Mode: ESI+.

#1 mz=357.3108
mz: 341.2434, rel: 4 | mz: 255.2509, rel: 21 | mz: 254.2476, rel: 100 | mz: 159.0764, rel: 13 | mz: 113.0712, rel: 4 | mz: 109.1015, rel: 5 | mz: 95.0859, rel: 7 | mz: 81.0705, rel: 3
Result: Likely formula C20H40N2O3 ([M+H]+, ion C20H41N2O3+). RT 4.6 min.
Peaks:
  95.0859: C7H11+
  109.1015: C8H13+
  159.0764: C6H11N2O3+ (loss of C14H30)
  254.2476: C16H32NO+ (loss of C4H9NO2)
Structure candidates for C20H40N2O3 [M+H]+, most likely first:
  carboxymethyl-dimethyl-[3-(tridecanoylamino)propyl]azanium, CCCCCCCCCCCCC(=O)NCCC[N+](C)(C)CC(=O)[O-] 0.30
  2,5-diaminopentanoic acid pentadecanoic acid, CCCCCCCCCCCCCCC(=O)NC(CCCN)C(=O)O 0.22
  Lys-C14:0, CCCCCCCCCCCCCC(=O)NC(CCCCN)C(=O)O 0.03
  none of these 0.45

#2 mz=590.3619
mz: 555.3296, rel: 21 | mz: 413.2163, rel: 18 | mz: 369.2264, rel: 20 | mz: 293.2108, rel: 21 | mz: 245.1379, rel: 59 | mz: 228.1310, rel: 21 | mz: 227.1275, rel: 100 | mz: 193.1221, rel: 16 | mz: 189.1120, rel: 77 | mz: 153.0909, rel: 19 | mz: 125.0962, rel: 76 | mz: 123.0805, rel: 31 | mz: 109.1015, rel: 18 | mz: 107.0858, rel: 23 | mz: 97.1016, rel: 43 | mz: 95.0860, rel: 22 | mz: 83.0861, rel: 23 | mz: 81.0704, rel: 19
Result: By mass alone: 125.0962 C8H13O+, 109.1015 C8H13+, 107.0858 C8H11+, 97.1016 C7H13+, 95.0860 C7H11+, 83.0861 C6H11+, 81.0704 C6H9+. RT 4.7 min.

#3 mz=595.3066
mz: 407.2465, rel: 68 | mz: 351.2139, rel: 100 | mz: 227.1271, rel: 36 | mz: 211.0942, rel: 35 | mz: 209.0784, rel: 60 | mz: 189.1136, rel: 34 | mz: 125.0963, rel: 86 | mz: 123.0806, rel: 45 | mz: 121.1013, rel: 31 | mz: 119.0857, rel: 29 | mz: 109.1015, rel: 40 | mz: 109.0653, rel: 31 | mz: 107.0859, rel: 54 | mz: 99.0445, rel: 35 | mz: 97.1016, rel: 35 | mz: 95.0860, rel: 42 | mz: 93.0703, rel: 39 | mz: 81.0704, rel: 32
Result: By mass alone: 125.0963 C8H13O+, 121.1013 C9H13+, 119.0857 C9H11+, 109.1015 C8H13+, 109.0653 C7H9O+, 107.0859 C8H11+, 99.0445 C5H7O2+, 97.1016 C7H13+, 95.0860 C7H11+, 93.0703 C7H9+, 81.0704 C6H9+. RT 4.7 min.

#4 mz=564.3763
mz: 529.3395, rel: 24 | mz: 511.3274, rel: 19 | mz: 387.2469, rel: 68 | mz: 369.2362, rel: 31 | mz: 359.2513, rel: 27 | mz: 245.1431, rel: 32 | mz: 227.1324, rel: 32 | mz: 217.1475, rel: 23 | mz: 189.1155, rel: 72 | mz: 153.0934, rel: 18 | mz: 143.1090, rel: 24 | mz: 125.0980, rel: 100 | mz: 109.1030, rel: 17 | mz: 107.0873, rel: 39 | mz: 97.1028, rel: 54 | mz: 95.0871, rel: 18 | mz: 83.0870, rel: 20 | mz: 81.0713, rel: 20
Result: Composition C28H54NO10+; not identified further. This scan alone may not settle the call. RT 4.7 min.

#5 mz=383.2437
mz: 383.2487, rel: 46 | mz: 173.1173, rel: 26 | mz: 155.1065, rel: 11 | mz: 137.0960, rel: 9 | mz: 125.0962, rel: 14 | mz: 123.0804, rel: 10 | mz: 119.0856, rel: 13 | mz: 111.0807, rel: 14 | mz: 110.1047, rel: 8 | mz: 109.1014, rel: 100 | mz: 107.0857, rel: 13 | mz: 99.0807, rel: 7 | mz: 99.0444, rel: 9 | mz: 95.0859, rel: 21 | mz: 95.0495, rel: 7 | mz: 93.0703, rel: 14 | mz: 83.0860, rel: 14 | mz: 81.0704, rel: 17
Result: Tentative composition C21H35O6+. RT 4.7 min.
Peaks:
  81.0704: C6H9+
  83.0860: C6H11+
  93.0703: C7H9+
  95.0495: C6H7O+
  95.0859: C7H11+
  99.0444: C5H7O2+
  99.0807: C6H11O+
  107.0857: C8H11+
  109.1014: C8H13+
  111.0807: C7H11O+
  119.0856: C9H11+
  125.0962: C8H13O+
  137.0960: C9H13O+
  155.1065: C9H15O2+
  173.1173: C9H17O3+

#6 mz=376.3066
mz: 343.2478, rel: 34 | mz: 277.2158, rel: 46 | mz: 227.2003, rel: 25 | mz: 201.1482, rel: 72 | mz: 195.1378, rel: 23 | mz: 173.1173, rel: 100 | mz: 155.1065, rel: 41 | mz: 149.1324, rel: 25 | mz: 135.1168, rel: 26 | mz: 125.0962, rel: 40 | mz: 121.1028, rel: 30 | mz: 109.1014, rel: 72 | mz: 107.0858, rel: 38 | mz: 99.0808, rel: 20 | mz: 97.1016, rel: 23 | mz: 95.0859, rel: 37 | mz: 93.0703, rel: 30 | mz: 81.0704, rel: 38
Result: Likely formula C20H38O5 ([M+NH4]+, ion C20H42NO5+). RT 4.8 min.
Peaks:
  81.0704: C6H9+
  93.0703: C7H9+
  95.0859: C7H11+
  97.1016: C7H13+
  99.0808: C6H11O+
  107.0858: C8H11+
  109.1014: C8H13+
  125.0962: C8H13O+
  135.1168: C10H15+
  149.1324: C11H17+
  155.1065: C9H15O2+
  173.1173: C9H17O3+
  195.1378: C12H19O2+ (loss of C8H23NO3)
  201.1482: C11H21O3+ (loss of C9H21NO2)
  227.2003: C14H27O2+ (loss of C6H15NO3)
  277.2158: C18H29O2+ (loss of C2H13NO3)

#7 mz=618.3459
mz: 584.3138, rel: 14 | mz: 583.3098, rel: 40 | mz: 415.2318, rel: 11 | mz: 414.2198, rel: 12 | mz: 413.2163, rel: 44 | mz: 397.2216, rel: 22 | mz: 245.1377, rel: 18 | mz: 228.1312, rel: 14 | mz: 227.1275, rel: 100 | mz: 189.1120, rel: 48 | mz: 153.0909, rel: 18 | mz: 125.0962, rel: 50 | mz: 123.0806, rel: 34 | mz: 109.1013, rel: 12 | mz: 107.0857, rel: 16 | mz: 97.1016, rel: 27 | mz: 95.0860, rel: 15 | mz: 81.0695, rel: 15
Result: Mass differences fit H2O + NH3 to 583.3098. By mass alone: 125.0962 C8H13O+, 109.1013 C8H13+, 107.0857 C8H11+, 97.1016 C7H13+, 95.0860 C7H11+, 81.0695 C6H9+. RT 4.8 min.

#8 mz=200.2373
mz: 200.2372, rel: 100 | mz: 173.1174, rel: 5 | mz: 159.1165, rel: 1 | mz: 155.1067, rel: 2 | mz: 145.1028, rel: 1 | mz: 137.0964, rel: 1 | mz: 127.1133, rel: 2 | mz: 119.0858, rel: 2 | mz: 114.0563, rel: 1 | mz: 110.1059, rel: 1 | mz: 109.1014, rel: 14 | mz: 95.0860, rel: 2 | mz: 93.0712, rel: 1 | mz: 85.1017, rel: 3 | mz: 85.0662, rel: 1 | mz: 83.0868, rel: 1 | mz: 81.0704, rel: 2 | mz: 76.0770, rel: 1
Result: Tentative composition C13H30N+. RT 4.8 min.

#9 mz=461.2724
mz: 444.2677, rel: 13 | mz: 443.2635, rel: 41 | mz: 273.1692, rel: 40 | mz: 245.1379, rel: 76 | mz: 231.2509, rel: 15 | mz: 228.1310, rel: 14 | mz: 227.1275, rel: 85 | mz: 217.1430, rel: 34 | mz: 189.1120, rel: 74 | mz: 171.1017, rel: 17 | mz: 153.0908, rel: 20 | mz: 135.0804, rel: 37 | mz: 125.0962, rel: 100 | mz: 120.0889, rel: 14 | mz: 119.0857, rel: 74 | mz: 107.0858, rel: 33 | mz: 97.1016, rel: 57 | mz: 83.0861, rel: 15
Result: Candidate ion formulas, none certain: C23H41O9+ (score 0.69, explains 84%). If right, neutral C23H40O9, [M+H]+. If C23H41O9+: fragments: 443.2635 C23H39O8+, 273.1692 C14H25O5+, 245.1379 C12H21O5+, 227.1275 C12H19O4+, 217.1430 C11H21O4+, 189.1120 C9H17O4+, 171.1017 C9H15O3+, 153.0908 C9H13O2+, 135.0804 C9H11O+, 125.0962 C8H13O+, 119.0857 C9H11+, 107.0858 C8H11+, 97.1016 C7H13+, 83.0861 C6H11+. Mass differences fit H2O to 443.2635. RT 4.9 min.

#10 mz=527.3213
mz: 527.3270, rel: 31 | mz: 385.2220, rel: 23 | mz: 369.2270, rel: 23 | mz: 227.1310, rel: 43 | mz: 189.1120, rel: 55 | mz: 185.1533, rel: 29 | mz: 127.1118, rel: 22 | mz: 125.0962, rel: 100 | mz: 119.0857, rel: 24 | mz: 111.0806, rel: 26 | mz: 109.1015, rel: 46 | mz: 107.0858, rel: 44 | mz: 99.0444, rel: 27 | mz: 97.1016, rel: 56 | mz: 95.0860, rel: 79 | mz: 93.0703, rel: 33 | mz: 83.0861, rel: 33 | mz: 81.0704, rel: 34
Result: Candidate ion formulas, none certain: C28H47O9+ (score 0.81, explains 95%). If C28H47O9+: peaks explained: 385.2220 C20H33O7+, 369.2270 C20H33O6+, 189.1120 C9H17O4+, 185.1533 C11H21O2+, 127.1118 C8H15O+, 125.0962 C8H13O+, 119.0857 C9H11+, 111.0806 C7H11O+, 109.1015 C8H13+, 107.0858 C8H11+, 99.0444 C5H7O2+, 97.1016 C7H13+, 95.0860 C7H11+, 93.0703 C7H9+, 83.0861 C6H11+, 81.0704 C6H9+. RT 4.9 min.

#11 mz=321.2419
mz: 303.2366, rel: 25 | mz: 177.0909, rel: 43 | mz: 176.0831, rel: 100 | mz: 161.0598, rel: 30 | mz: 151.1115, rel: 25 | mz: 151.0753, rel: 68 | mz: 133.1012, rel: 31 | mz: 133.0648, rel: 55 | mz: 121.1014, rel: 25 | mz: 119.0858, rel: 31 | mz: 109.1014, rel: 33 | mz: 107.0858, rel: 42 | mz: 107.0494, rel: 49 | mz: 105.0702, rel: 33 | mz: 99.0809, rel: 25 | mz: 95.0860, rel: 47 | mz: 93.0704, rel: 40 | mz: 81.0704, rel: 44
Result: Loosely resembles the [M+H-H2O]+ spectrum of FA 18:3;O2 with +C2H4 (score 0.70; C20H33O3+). Candidate ion formulas, none certain: C20H33O3+ (score 0.85, explains 92%). If C20H33O3+: peaks explained: 177.0909 C11H13O2+, 161.0598 C10H9O2+, 151.1115 C10H15O+, 151.0753 C9H11O2+, 133.1012 C10H13+, 133.0648 C9H9O+, 121.1014 C9H13+, 119.0858 C9H11+, 109.1014 C8H13+, 107.0858 C8H11+, 107.0494 C7H7O+, 105.0702 C8H9+, 99.0809 C6H11O+, 95.0860 C7H11+, 93.0704 C7H9+, 81.0704 C6H9+. RT 4.9 min.

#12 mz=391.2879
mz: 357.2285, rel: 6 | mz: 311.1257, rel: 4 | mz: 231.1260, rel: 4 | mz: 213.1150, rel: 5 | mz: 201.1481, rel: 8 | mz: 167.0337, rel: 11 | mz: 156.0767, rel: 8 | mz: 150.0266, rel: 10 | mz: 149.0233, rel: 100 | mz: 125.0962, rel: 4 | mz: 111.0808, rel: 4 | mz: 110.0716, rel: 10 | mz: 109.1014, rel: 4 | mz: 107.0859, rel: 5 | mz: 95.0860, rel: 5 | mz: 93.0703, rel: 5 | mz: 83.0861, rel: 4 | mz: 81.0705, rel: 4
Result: Candidate ion formulas, none certain: C21H43O4S+ (score 0.20, explains 67%). By mass alone: 156.0767 C6H10N3O2+, 107.0859 C8H11+, 95.0860 C7H11+. RT 4.9 min.

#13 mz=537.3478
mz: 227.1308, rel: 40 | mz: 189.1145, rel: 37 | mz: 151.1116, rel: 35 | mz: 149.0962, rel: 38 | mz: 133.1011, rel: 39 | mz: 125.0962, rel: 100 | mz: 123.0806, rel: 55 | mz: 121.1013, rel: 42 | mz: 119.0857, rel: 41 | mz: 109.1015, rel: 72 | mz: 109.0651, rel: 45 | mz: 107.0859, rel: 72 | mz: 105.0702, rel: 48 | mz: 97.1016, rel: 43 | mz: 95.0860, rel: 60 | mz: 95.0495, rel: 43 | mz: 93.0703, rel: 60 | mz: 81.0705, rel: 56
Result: Candidate ion formulas, none certain: C36H45N2O2+ (score 0.22, explains 100%). By mass alone: 149.0962 C10H13O+, 133.1011 C10H13+, 125.0962 C8H13O+, 121.1013 C9H13+, 119.0857 C9H11+, 109.1015 C8H13+, 109.0651 C7H9O+, 107.0859 C8H11+, 105.0702 C8H9+, 97.1016 C7H13+, 95.0860 C7H11+, 95.0495 C6H7O+, 93.0703 C7H9+, 81.0705 C6H9+. RT 5.0 min.

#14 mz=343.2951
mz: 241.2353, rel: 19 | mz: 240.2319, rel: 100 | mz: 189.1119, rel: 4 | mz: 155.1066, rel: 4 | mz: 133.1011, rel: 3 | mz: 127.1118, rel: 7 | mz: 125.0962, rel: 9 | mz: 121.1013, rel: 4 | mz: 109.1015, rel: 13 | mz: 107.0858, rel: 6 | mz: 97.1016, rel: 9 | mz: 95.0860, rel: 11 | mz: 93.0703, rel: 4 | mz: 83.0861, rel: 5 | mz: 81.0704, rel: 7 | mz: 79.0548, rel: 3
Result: Tentative composition C19H39N2O3+. This scan alone may not settle the call. RT 5.0 min.
Peaks:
  81.0704: C6H9+
  83.0861: C6H11+
  95.0860: C7H11+
  97.1016: C7H13+
  107.0858: C8H11+
  109.1015: C8H13+
  125.0962: C8H13O+
  127.1118: C8H15O+
  240.2319: C15H30NO+ (loss of C4H9NO2)

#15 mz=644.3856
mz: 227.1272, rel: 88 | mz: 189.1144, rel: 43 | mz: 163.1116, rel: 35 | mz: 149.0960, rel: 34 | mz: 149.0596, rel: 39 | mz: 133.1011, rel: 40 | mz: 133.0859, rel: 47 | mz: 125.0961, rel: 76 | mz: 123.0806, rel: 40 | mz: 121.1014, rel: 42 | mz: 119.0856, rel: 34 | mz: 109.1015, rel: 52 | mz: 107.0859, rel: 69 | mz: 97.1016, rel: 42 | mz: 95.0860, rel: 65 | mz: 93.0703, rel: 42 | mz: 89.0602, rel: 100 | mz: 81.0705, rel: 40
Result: Candidate ion formulas, none certain: C29H58NO14+ (score 0.46, explains 100%). By mass alone: 133.1011 C10H13+, 133.0859 C6H13O3+, 125.0961 C8H13O+, 121.1014 C9H13+, 119.0856 C9H11+, 109.1015 C8H13+, 107.0859 C8H11+, 97.1016 C7H13+, 95.0860 C7H11+, 93.0703 C7H9+, 89.0602 C4H9O2+, 81.0705 C6H9+. RT 5.0 min.

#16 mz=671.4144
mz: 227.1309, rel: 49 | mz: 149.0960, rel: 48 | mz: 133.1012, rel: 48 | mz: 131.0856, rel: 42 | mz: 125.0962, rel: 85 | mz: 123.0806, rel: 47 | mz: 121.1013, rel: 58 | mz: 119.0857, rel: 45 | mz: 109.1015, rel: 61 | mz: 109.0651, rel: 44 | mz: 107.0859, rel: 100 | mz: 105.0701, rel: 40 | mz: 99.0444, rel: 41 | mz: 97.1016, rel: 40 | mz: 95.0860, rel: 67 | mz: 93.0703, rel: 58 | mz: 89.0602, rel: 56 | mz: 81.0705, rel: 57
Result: By mass alone: 133.1012 C10H13+, 131.0856 C10H11+, 125.0962 C8H13O+, 121.1013 C9H13+, 119.0857 C9H11+, 109.1015 C8H13+, 109.0651 C7H9O+, 107.0859 C8H11+, 105.0701 C8H9+, 99.0444 C5H7O2+, 97.1016 C7H13+, 95.0860 C7H11+, 93.0703 C7H9+, 89.0602 C4H9O2+, 81.0705 C6H9+. RT 5.0 min.

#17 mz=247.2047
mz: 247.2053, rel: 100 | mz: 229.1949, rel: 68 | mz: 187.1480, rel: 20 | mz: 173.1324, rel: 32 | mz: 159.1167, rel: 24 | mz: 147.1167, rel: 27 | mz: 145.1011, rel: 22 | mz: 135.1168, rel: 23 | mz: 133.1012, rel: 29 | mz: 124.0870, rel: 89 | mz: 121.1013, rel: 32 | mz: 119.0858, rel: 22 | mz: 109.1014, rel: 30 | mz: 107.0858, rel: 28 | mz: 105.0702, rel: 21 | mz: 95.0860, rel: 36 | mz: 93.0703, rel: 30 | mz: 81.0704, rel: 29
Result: Composition C17H27O+; not identified further. RT 5.0 min.
Peaks:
  81.0704: C6H9+ (loss of C11H18O)
  93.0703: C7H9+ (loss of C10H18O)
  95.0860: C7H11+ (loss of C10H16O)
  105.0702: C8H9+ (loss of C9H18O)
  107.0858: C8H11+ (loss of C9H16O)
  109.1014: C8H13+ (loss of C9H14O)
  119.0858: C9H11+ (loss of C8H16O)
  121.1013: C9H13+ (loss of C8H14O)
  133.1012: C10H13+ (loss of C7H14O)
  135.1168: C10H15+ (loss of C7H12O)
  145.1011: C11H13+ (loss of C6H14O)
  147.1167: C11H15+ (loss of C6H12O)
  159.1167: C12H15+ (loss of C5H12O)
  173.1324: C13H17+ (loss of C4H10O)
  187.1480: C14H19+ (loss of C3H8O)
  229.1949: C17H25+ (loss of H2O)
  247.2053: C17H27O+ (precursor)

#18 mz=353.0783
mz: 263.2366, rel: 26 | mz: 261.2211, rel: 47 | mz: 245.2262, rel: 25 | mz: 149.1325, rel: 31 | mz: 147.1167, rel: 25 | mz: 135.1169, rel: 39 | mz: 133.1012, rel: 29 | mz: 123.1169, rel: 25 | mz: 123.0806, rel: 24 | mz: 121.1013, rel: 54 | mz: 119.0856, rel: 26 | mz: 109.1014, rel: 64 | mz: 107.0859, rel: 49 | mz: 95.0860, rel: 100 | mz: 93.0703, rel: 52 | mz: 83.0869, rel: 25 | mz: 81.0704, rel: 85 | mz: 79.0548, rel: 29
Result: [M+K]+ of C18H18O5, probably Diethylene glycol dibenzoate, O=C(OCCOCCOC(=O)c1ccccc1)c1ccccc1. This ion alone may not settle the call. RT 5.1 min.
Peaks:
  79.0548: C6H7+ from *c1ccccc1
  81.0704: C6H9+
  93.0703: C7H9+
  95.0860: C7H11+
  107.0859: C8H11+
  109.1014: C8H13+
  119.0856: C9H11+
  121.1013: C9H13+
  133.1012: C10H13+
  135.1169: C10H15+
  147.1167: C11H15+

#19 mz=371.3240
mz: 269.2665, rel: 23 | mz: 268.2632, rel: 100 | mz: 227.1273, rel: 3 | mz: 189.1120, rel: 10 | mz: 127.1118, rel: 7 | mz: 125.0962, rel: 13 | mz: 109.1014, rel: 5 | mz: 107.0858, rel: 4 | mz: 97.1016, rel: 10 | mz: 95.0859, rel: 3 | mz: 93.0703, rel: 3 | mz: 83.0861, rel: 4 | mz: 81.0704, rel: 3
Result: By mass alone: 127.1118 C8H15O+, 125.0962 C8H13O+, 97.1016 C7H13+. RT 5.1 min.

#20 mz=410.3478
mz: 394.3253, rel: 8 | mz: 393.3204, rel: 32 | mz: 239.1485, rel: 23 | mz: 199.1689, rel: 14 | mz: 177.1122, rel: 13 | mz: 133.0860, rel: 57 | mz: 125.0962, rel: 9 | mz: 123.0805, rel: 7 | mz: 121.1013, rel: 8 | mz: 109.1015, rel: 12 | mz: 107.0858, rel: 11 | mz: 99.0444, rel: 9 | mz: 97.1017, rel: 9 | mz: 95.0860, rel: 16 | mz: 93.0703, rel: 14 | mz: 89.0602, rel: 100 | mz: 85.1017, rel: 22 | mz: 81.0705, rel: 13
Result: Likely formula C21H44O6 ([M+NH4]+, ion C21H48NO6+). Likely class: Organooxygen compounds. This scan alone may not settle the call. RT 5.1 min.
Peaks:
  81.0705: C6H9+
  85.1017: C6H13+
  93.0703: C7H9+
  95.0860: C7H11+
  97.1017: C7H13+
  99.0444: C5H7O2+
  107.0858: C8H11+
  109.1015: C8H13+
  121.1013: C9H13+
  125.0962: C8H13O+
  199.1689: C12H23O2+
  239.1485: C10H23O6+ (loss of C11H25N)
  393.3204: C21H45O6+ (loss of NH3)
Structure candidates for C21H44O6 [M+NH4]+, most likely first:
  2-[2-[2-[2-(2-undecoxyethoxy)ethoxy]ethoxy]ethoxy]ethanol, CCCCCCCCCCCOCCOCCOCCOCCOCCO 0.16
  none of these 0.84

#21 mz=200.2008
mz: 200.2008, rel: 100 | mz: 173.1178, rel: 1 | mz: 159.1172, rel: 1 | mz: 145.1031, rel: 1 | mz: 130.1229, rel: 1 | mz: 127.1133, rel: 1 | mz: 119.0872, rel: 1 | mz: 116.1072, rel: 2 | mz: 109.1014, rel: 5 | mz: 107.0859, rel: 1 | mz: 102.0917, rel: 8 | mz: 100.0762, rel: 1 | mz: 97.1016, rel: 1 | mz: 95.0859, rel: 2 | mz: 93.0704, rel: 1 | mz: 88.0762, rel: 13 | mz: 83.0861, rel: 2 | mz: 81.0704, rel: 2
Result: Likely Dodecanamide, CCCCCCCCCCCC(N)=O or a close isomer (C12H25NO, [M+H]+). RT 5.1 min.
Peaks:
  81.0704: C6H9+ (loss of C6H17NO)
  83.0861: C6H11+ (loss of C6H15NO)
  88.0762: C4H10NO+ (loss of C8H16)
  93.0704: C7H9+ (loss of C5H17NO)
  95.0859: C7H11+ (loss of C5H15NO)
  97.1016: C7H13+ (loss of C5H13NO)
  100.0762: C5H10NO+ (loss of C7H16)
  102.0917: C5H12NO+ (loss of C7H14)
  107.0859: C8H11+ (loss of C4H15NO)
  109.1014: C8H13+ (loss of C4H13NO)
  116.1072: C6H14NO+ (loss of C6H12)
  130.1229: C7H16NO+ (loss of C5H10)
  200.2008: C12H26NO+ (precursor)
Structure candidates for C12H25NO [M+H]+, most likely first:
  Dodecanamide, CCCCCCCCCCCC(N)=O 0.74
  none of these 0.26

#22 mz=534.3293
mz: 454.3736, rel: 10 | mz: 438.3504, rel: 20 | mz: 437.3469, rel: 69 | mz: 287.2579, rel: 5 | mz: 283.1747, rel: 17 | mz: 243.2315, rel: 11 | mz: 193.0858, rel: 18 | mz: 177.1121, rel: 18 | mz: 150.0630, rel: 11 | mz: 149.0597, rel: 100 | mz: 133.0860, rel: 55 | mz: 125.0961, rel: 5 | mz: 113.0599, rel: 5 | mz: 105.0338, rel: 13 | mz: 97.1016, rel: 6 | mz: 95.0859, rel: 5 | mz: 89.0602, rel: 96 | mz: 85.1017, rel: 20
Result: Likely formula C23H48O10S ([M+NH4]+, ion C23H52NO10S+). RT 5.2 min.
Peaks:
  85.1017: C6H13+
  89.0602: C4H9O2+
  95.0859: C7H11+
  97.1016: C7H13+
  105.0338: C7H5O+
  113.0599: C6H9O2+
  125.0961: C8H13O+
  133.0860: C6H13O3+
  149.0597: C9H9O2+
  177.1121: C8H17O4+
  193.0858: C11H13O3+
  243.2315: C15H31O2+
  283.1747: C12H27O7+
  287.2579: C17H35O3+
  437.3469: C23H49O7+ (loss of H3NO3S)
Structure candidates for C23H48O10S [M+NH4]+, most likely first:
  CCCCCCCCCCCOCCOCCOCCOCCOCCOCCOS(=O)(=O)O (in silico) 0.19
  none of these 0.81

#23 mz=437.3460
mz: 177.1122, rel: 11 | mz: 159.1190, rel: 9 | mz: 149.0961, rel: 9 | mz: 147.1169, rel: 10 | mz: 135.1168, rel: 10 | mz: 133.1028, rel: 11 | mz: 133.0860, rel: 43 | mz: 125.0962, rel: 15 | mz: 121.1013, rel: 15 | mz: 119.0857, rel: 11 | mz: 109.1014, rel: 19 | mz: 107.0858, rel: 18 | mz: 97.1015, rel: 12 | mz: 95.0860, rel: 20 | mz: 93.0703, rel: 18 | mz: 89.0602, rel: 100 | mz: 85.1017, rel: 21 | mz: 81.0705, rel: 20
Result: Tentative composition C23H49O7+. RT 5.2 min.
Peaks:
  81.0705: C6H9+
  85.1017: C6H13+
  89.0602: C4H9O2+
  93.0703: C7H9+
  95.0860: C7H11+
  97.1015: C7H13+
  107.0858: C8H11+
  109.1014: C8H13+
  119.0857: C9H11+
  121.1013: C9H13+
  125.0962: C8H13O+
  133.0860: C6H13O3+
  135.1168: C10H15+
  147.1169: C11H15+
  149.0961: C10H13O+
  177.1122: C8H17O4+
Structure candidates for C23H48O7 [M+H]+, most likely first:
  CCCCCCCCCCCOCCOCCOCCOCCOCCOCCO 0.49
  none of these 0.51

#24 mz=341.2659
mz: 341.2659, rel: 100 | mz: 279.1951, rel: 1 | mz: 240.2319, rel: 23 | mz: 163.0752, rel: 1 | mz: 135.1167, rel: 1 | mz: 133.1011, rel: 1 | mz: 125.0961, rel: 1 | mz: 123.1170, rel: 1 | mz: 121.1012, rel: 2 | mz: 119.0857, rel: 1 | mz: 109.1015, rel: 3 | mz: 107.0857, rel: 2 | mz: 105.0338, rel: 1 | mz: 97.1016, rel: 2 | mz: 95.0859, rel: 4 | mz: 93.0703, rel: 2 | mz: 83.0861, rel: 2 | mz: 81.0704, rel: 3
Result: Tentative composition C18H38NaO4+. This ion alone may not settle the call. RT 5.2 min.

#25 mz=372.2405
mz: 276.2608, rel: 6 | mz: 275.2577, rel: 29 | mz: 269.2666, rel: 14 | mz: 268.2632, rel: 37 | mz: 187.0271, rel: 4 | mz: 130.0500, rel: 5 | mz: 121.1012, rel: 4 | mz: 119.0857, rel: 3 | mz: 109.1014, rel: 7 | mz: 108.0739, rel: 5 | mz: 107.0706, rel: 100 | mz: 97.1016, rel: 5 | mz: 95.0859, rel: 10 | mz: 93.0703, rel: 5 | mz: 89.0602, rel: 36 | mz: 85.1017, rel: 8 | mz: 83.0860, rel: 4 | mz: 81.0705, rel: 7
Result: Likely 2-(2-dodecoxyethoxy)ethyl hydrogen sulfate, CCCCCCCCCCCCOCCOCCOS(=O)(=O)O or a close isomer (C16H34O6S, [M+NH4]+). Likely class: Organic sulfuric acids and derivatives. RT 5.2 min.
Peaks:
  81.0705: C6H9+
  85.1017: C6H13+
  89.0602: C4H9O2+
  93.0703: C7H9+
  95.0859: C7H11+
  97.1016: C7H13+
  107.0706: C4H11O3+
  109.1014: C8H13+
  187.0271: C4H11O6S+ (loss of C12H27N)
  275.2577: C16H35O3+ (loss of H3NO3S)
Structure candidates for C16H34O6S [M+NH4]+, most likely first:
  2-(2-dodecoxyethoxy)ethyl hydrogen sulfate, CCCCCCCCCCCCOCCOCCOS(=O)(=O)O 0.72
  none of these 0.28

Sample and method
Organism or sample type: Homo sapiens
Instrument: Q Exactive
Sample: material: skin swab
Study: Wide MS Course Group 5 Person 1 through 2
